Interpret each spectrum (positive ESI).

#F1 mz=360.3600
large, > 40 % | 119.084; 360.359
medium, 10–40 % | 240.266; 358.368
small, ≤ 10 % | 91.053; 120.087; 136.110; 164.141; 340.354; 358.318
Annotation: [M]+ of C25H46N; a weak lead is (4-ethylphenyl)methyl-dimethyl-tetradecylazanium, CCCCCCCCCCCCCC[N+](C)(C)Cc1ccc(CC)cc1 or something close to it. Elutes at 8.5 min.
Candidates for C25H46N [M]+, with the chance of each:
- (4-ethylphenyl)methyl-dimethyl-tetradecylazanium, CCCCCCCCCCCCCC[N+](C)(C)Cc1ccc(CC)cc1, p=0.58
- not listed, p=0.42
Assigned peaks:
- 119.084 = C9H11+
- 136.110 = C9H14N+
- 164.141 = C11H18N+ (loss of C14H28)
- 240.266 = C16H34N+ (loss of C9H12)
- 360.359 = C25H46N+ precursor

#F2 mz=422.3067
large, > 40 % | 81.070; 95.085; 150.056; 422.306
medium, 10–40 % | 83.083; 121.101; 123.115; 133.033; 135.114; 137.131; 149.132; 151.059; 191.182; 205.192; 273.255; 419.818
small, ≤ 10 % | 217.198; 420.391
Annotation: Tentative composition C25H44NO2S+. Elutes at 8.5 min.
Candidates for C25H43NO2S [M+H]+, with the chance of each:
- CSCCC(NCC=C(C)CCC=C(C)CCC=C(C)CCC=C(C)C)C(=O)O (in silico), p=0.12
- not listed, p=0.88
Assigned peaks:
- 81.070 = C6H9+
- 95.085 = C7H11+
- 121.101 = C9H13+
- 123.115 = C9H15+
- 137.131 = C10H17+
- 149.132 = C11H17+
- 150.056 = C5H12NO2S+
- 205.192 = C15H25+
- 217.198 = C13H29S+
- 273.255 = C20H33+ (loss of C5H11NO2S)
- 422.306 = C25H44NO2S+ precursor

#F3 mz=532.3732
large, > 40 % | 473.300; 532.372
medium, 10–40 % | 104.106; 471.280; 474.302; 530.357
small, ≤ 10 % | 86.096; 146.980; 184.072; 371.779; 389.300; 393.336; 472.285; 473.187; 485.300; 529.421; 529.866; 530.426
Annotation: A weak lead: LPC O-18:0, C26H56NO6P, [M+Na]+. Elutes at 8.8 min.
Assigned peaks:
- 86.096 = C5H12N+
- 104.106 = C5H14NO+
- 146.980 = C2H5NaO4P+
- 393.336 = C25H45O3+ (loss of CH11NNaO3P)
- 473.300 = C23H47NaO6P+ (loss of C3H9N)
- 532.372 = C26H56NNaO6P+ precursor

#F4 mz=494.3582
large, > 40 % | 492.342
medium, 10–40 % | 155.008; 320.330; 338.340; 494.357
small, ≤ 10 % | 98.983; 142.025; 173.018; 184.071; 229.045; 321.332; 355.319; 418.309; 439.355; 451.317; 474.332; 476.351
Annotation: Tentative composition C25H53NO6P+. Elutes at 8.8 min.

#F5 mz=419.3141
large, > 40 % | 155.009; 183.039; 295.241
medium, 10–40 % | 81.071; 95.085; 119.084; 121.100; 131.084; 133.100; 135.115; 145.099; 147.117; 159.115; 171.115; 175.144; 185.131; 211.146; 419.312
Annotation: Ion formula C26H43O4+; adduct and structure open. Elutes at 9.0 min.
Assigned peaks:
- 95.085 = C7H11+
- 119.084 = C9H11+
- 121.100 = C9H13+
- 131.084 = C10H11+
- 133.100 = C10H13+
- 135.115 = C10H15+
- 145.099 = C11H13+
- 147.117 = C11H15+
- 159.115 = C12H15+
- 171.115 = C13H15+
- 185.131 = C14H17+
- 211.146 = C16H19+
- 419.312 = C26H43O4+ precursor

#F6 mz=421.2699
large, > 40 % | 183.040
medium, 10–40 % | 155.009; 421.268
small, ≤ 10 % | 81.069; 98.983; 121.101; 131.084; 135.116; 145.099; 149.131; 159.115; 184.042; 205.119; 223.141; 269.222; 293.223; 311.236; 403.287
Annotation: Tentative formulas, best first: C21H42O6P+ (88% of fragment height). If right, neutral C21H41O6P, [M+H]+. Assuming C21H42O6P+: assigned ions: 293.223 C15H34O3P+, 269.222 C20H29+, 205.119 C13H17O2+, 183.040 C5H12O5P+, 159.115 C12H15+, 155.009 C3H8O5P+, 149.131 C11H17+, 145.099 C11H13+, 135.116 C10H15+, 131.084 C10H11+, 121.101 C9H13+, 98.983 H4O4P+, 81.069 C6H9+. Elutes at 9.1 min.

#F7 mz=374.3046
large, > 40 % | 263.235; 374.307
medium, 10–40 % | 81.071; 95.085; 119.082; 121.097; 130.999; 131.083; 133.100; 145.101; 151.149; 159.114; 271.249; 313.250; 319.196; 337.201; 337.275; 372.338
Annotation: Fragments with one fitting formula: 81.071 C6H9+. Tentative formulas, best first: C24H40NO2+ (54% of fragment height). Elutes at 9.1 min.

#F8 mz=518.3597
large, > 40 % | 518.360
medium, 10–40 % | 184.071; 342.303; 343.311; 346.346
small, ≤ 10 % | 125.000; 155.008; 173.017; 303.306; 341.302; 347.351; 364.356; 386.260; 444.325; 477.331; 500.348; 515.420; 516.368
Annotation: Neutral losses: H2O to 500.348. Elutes at 9.1 min.

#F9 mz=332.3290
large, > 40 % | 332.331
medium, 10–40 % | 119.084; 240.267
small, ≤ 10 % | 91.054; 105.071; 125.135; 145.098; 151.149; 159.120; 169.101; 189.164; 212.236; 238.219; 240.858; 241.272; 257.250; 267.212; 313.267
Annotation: Tentative composition C23H42N+. Elutes at 9.4 min.
Candidates, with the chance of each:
- Benzyl-dimethyl-tetradecylammonium, CCCCCCCCCCCCCC[N+](C)(C)Cc1ccccc1 as [M]+, p=0.11
- Piptamine(antibiotic), CCCCCCCCCCCCCCCN(C)Cc1ccccc1 as [M+H]+, p=0.04
- 3-benzyl-2-methyl-2-pentadecanamine, CCCCCCCCCCCCC(Cc1ccccc1)C(C)(C)N as [M+H]+, p=0.03
- not listed, p=0.82
Assigned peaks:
- 91.054 = C7H7+
- 105.071 = C8H9+
- 119.084 = C9H11+
- 212.236 = C14H30N+ (loss of C9H12)
- 240.267 = C16H34N+ (loss of C7H8)
- 332.331 = C23H42N+ precursor

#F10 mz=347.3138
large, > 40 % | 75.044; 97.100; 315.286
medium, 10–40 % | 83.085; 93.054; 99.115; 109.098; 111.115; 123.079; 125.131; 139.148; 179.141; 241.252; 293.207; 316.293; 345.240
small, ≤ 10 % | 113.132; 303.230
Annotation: Tentative composition C20H43O4+. Elutes at 9.6 min.
Candidates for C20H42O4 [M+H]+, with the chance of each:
- 1-O-(2R-methoxy-hexadecyl)-glycerol, CCCCCCCCCCCCCCC(COCC(O)CO)OC, p=0.15
- 3-(1-methoxyhexadecoxy)propane-1,2-diol, CCCCCCCCCCCCCCCC(OC)OCC(O)CO, p=0.13
- 3-(2-hydroxyheptadecoxy)propane-1,2-diol, CCCCCCCCCCCCCCCC(O)COCC(O)CO, p=0.09
- not listed, p=0.63
Assigned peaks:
- 75.044 = C3H7O2+
- 83.085 = C6H11+
- 93.054 = C3H9O3+
- 97.100 = C7H13+
- 99.115 = C7H15+
- 111.115 = C8H15+
- 113.132 = C8H17+
- 123.079 = C8H11O+
- 125.131 = C9H17+
- 139.148 = C10H19+
- 179.141 = C12H19O+ (loss of C8H24O3)
- 241.252 = C16H33O+ (loss of C4H10O3)
- 315.286 = C19H39O3+ (loss of CH4O)

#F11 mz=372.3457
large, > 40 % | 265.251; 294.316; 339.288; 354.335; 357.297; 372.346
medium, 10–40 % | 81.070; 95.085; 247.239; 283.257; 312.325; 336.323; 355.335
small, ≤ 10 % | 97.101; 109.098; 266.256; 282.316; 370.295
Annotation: C22H46NO3+; most likely C22H45NO3 as [M+H]+. No structure assigned. Elutes at 9.7 min.
Assigned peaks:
- 81.070 = C6H9+
- 95.085 = C7H11+
- 97.101 = C7H13+
- 282.316 = C19H40N+ (loss of C3H6O3)
- 294.316 = C20H40N+ (loss of C2H6O3)
- 312.325 = C20H42NO+ (loss of C2H4O2)
- 336.323 = C22H42NO+ (loss of 2 H2O)
- 354.335 = C22H44NO2+ (loss of H2O)
- 372.346 = C22H46NO3+ precursor

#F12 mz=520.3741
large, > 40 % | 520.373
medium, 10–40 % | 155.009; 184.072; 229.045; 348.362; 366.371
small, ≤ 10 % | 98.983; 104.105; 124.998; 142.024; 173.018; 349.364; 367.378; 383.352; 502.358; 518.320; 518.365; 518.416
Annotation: Tentative composition C27H55NO6P+. Class: Glycerophospholipids. Elutes at 9.8 min.
Assigned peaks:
- 98.983 = H4O4P+
- 104.105 = C5H14NO+
- 124.998 = C2H6O4P+
- 142.024 = C2H9NO4P+
- 155.009 = C3H8O5P+
- 173.018 = C3H10O6P+
- 184.072 = C5H15NO4P+
- 348.362 = C24H46N+ (loss of C3H9O6P)
- 366.371 = C24H48NO+ (loss of C3H7O5P)
- 383.352 = C24H47O3+ (loss of C3H8NO3P)
- 502.358 = C27H53NO5P+ (loss of H2O)
- 520.373 = C27H55NO6P+ precursor

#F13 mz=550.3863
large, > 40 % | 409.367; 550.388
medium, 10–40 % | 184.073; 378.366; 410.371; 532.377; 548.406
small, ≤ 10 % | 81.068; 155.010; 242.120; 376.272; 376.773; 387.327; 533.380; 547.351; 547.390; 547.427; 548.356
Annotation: Neutral losses: H2O to 532.377. Tentative formulas, best first: C35H52NO4+ (66% of fragment height); C28H57NO7P+ (70% of fragment height). Assuming C35H52NO4+: main product ions: 532.377 C35H50NO3+, 184.073 C12H10NO+, 81.068 C6H9+. Elutes at 9.9 min.

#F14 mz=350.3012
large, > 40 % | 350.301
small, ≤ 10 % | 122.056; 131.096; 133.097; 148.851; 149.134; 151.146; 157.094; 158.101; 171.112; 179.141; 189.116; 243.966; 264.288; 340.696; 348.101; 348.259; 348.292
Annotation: Ion formula C20H41NNaO2+; adduct and structure open. Another ion of the same compound would help confirm this. Elutes at 10.0 min.

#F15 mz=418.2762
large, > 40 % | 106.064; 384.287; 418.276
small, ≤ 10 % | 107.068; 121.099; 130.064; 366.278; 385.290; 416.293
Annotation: Neutral losses: H2S to 384.287. Tentative formulas, best first: C25H40NO2S+ (70% of fragment height). If right, neutral C25H39NO2S, [M+H]+. Assuming C25H40NO2S+: main product ions: 384.287 C25H38NO2+, 106.064 C7H8N+. Elutes at 10.1 min.

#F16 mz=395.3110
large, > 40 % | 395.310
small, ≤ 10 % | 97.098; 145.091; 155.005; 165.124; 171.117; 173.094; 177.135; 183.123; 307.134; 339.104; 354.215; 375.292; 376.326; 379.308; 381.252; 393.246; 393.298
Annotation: No confident match or formula. Elutes at 10.2 min.

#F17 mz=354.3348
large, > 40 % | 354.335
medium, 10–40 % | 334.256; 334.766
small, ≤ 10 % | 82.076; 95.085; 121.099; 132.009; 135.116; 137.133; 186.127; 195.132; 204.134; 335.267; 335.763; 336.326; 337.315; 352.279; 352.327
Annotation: Neutral losses: H2O to 336.326. Fragments with one fitting formula: 137.133 C10H17+, 135.116 C10H15+, 95.085 C7H11+. Elutes at 10.2 min.

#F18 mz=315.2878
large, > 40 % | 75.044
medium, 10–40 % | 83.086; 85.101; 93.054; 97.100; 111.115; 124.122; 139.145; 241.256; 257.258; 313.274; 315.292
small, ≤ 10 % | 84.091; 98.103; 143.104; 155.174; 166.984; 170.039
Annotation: C19H39O3+; most likely C19H38O3 as [M+H]+. No structure assigned. Elutes at 10.2 min.
Assigned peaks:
- 75.044 = C3H7O2+
- 83.086 = C6H11+
- 85.101 = C6H13+
- 93.054 = C3H9O3+
- 97.100 = C7H13+
- 111.115 = C8H15+
- 143.104 = C8H15O2+ (loss of C11H24O)

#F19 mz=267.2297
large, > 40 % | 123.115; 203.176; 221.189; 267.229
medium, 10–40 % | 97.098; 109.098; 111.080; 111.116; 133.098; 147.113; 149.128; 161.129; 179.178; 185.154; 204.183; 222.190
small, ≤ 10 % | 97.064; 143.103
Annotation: A weak lead: FA 15:2 ethyl ester, C17H30O2, [M+H]+. Elutes at 10.3 min.
Assigned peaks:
- 97.064 = C6H9O+ (loss of C11H22O)
- 111.080 = C7H11O+ (loss of C10H20O)
- 111.116 = C8H15+ (loss of C9H16O2)
- 123.115 = C9H15+ (loss of C8H16O2)
- 179.178 = C13H23+ (loss of C4H8O2)
- 185.154 = C11H21O2+ (loss of C6H10)
- 203.176 = C15H23+ (loss of C2H8O2)
- 221.189 = C15H25O+ (loss of C2H6O)
- 267.229 = C17H31O2+ precursor

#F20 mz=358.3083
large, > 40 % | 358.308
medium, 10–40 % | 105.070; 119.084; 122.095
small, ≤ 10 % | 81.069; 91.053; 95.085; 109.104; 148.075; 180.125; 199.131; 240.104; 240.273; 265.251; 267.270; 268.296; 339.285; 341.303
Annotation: A weak lead: FA 16:1 amide of phenethylamine, C24H39NO, [M+H]+. Elutes at 10.4 min.
Assigned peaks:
- 81.069 = C6H9+
- 91.053 = C7H7+
- 95.085 = C7H11+
- 105.070 = C8H9+
- 119.084 = C9H11+
- 122.095 = C8H12N+
- 148.075 = C9H10NO+
- 265.251 = C18H33O+ (loss of C6H7N)
- 358.308 = C24H40NO+ precursor

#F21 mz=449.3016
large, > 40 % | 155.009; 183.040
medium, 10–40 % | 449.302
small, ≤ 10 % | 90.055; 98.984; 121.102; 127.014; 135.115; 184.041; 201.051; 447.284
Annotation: Tentative composition C23H46O6P+. Another ion of the same compound would help confirm this. Elutes at 10.5 min.
Assigned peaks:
- 98.984 = H4O4P+
- 127.014 = C2H8O4P+
- 155.009 = C3H8O5P+
- 183.040 = C5H12O5P+
- 449.302 = C23H46O6P+ precursor

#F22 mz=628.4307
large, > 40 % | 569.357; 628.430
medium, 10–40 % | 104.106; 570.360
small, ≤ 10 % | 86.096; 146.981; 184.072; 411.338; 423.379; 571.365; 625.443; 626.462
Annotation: Likely the lipid LPC 24:1 (C32H64NO7P, [M+Na]+). Elutes at 10.5 min.
Assigned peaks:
- 86.096 = C5H12N+
- 104.106 = C5H14NO+
- 146.981 = C2H5NaO4P+
- 569.357 = C29H55NaO7P+ (loss of C3H9N)
- 628.430 = C32H64NNaO7P+ precursor

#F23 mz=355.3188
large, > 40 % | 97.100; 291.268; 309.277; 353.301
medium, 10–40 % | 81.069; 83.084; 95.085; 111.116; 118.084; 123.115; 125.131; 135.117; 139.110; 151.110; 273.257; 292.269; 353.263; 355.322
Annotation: Ion formula C22H43O3+; adduct and structure open. Class: Fatty Acyls. Elutes at 10.6 min.
Assigned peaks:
- 81.069 = C6H9+
- 83.084 = C6H11+
- 95.085 = C7H11+
- 97.100 = C7H13+
- 111.116 = C8H15+
- 123.115 = C9H15+
- 125.131 = C9H17+
- 135.117 = C10H15+
- 139.110 = C9H15O+
- 151.110 = C10H15O+
- 273.257 = C20H33+ (loss of C2H10O3)
- 291.268 = C20H35O+ (loss of C2H8O2)
- 309.277 = C20H37O2+ (loss of C2H6O)
- 355.322 = C22H43O3+ precursor

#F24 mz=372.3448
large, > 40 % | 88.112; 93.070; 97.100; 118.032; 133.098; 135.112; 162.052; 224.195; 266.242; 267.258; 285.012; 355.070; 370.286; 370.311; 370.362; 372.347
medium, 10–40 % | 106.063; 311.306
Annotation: Tentative composition C22H46NO3+. Some main peaks are unassigned, so the spectrum may be mixed. Elutes at 10.6 min.

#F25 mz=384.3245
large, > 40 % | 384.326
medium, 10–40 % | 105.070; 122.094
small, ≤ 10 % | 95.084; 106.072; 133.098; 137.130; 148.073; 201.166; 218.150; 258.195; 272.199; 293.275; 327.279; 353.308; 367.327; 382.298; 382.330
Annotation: A weak lead: FA 18:2 amide of phenethylamine, C26H41NO, [M+H]+. Elutes at 10.7 min.
Assigned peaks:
- 95.084 = C7H11+
- 105.070 = C8H9+
- 122.094 = C8H12N+
- 133.098 = C10H13+
- 137.130 = C10H17+
- 148.073 = C9H10NO+
- 218.150 = C14H20NO+ (loss of C12H22)
- 272.199 = C18H26NO+ (loss of C8H16)
- 384.326 = C26H42NO+ precursor

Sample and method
Sample origin: Mus musculus
Mass spectrometer: maXis
Preparation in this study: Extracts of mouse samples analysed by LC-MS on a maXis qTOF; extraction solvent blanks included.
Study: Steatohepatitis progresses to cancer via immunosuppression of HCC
